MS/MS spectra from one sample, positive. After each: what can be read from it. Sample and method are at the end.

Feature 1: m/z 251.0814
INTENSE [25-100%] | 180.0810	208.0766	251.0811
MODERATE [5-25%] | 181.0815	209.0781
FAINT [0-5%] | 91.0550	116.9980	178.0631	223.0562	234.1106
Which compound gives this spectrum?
Ion C15H11N2O2+, likely [M+H]+ of C15H10N2O2; structure open. Estimated probability 0.76. RT 177 s.
Peak formulas, by exact mass: 251.0811 C15H11N2O2+ precursor; 180.0810 C13H10N+ (loss of C2HNO2)
Candidates for C15H10N2O2 [M+H]+, with the chance of each: 4,4'-Diphenylmethane diisocyanate, O=C=Nc1ccc(Cc2ccc(N=C=O)cc2)cc1 (0.26); O=C1NC2c3ccccc3C(=O)N2c2ccccc21 (0.04); 1-isocyanato-3-(2-isocyanatophenyl)-2-methylbenzene, Cc1c(N=C=O)cccc1-c1ccccc1N=C=O (0.04); 10-methylpyrrolo[3,4-a]carbazole-1,3-dione, Cn1c2ccccc2c2ccc3c(c21)C(=O)NC3=O (0.04); not listed (0.62)

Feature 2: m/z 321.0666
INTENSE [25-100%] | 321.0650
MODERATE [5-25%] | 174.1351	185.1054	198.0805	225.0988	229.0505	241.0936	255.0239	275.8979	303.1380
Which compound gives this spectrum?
Composition C16H14N2NaO2S+; not identified further. Another ion of the same compound would help confirm this. RT 174 s.

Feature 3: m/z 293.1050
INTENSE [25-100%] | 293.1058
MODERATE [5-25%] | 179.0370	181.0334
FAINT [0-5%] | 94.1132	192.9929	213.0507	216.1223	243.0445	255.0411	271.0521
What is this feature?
Ion C15H18ClN2O2+, likely [M+H]+ of C15H17ClN2O2; structure open. RT 174 s.

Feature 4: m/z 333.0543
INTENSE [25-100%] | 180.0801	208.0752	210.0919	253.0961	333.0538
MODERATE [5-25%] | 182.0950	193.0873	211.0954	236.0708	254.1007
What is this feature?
Ion C15H13N2O5S+, likely [M+H]+ of C15H12N2O5S; structure open. Likely class: Benzazepines. Estimated probability 0.79. RT 168 s.
Peak formulas, by exact mass: 333.0538 C15H13N2O5S+ precursor; 253.0961 C15H13N2O2+ (loss of SO3); 236.0708 C15H10NO2+ (loss of H3NO3S); 210.0919 C14H12NO+; 208.0752 C14H10NO+; 193.0873 C14H11N+•; 180.0801 C13H10N+
Candidates for C15H12N2O5S [M+H]+, with the chance of each: (11-carbamoylbenzo[b][1]benzazepin-5-yl) hydrogen sulfate, NC(=O)N1c2ccccc2C=C(OS(=O)(=O)O)c2ccccc21 (0.32); (5-oxo-6H-benzo[b][1]benzazepine-11-carbonyl)sulfamic acid, O=C1Cc2ccccc2N(C(=O)NS(=O)(=O)O)c2ccccc21 (0.21); NC(=O)N1c2ccccc2C=Cc2ccc(OS(=O)(=O)O)cc21 (in silico) (0.03); not listed (0.44)

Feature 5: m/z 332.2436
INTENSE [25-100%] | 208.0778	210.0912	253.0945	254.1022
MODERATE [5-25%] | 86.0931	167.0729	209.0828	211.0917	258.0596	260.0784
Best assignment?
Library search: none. No formula scored well. RT 167 s.

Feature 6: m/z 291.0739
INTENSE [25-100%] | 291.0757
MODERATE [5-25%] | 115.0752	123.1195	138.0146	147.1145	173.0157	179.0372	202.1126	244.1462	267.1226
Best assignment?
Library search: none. No formula scored well. By mass alone: 115.0752 C6H11O2+. RT 176 s.

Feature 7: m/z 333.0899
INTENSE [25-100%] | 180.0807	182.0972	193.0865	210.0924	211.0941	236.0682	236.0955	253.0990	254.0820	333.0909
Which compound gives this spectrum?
Tentative composition C16H17N2O4S+. RT 169 s.

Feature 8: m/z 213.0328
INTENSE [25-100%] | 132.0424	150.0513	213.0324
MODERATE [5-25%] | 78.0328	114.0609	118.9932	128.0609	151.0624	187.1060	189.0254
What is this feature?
Tentative composition C8H9N2O3S+. RT 171 s.

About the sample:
Source: Homo sapiens
MS platform: maXis 4G
Preparation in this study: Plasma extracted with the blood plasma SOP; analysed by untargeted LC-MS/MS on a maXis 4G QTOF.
Material: blood plasma
Clinical group: liver cirrhosis
Data set: Nobel twin study blood plasma
